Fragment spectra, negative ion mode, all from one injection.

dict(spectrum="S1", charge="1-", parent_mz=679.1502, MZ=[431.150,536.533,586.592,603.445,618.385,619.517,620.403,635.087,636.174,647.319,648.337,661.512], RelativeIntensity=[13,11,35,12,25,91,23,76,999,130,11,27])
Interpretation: Ion formula probably C30H31O18-. A better scan would help confirm this. Much of the strong signal is not assigned to this ion. RT 2963 s. Collision energy 35.

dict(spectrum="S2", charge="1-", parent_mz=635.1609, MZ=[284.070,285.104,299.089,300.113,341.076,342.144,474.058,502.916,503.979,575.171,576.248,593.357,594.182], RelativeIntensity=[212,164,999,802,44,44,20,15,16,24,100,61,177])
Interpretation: Composition C29H31O16-; not identified further. A better scan would help confirm this. RT 2965 s. Collision energy 35.

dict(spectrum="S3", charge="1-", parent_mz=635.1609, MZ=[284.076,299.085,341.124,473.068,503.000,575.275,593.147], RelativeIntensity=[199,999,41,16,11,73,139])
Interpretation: Ion formula probably C29H31O16-. A better scan would help confirm this. RT 2963 s. Collision energy 35.

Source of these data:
Listed for the study as a whole: Petroselinum crispum, blank sample
Acquired on: LTQ-FT (Thermo Fisher Scientific)
Sample metadata: cultivar: Paramount; tissue: shoot; treatment: greenhouse grown; organism: Petroselinum crispum
Study: LC-MS analysis of parsley
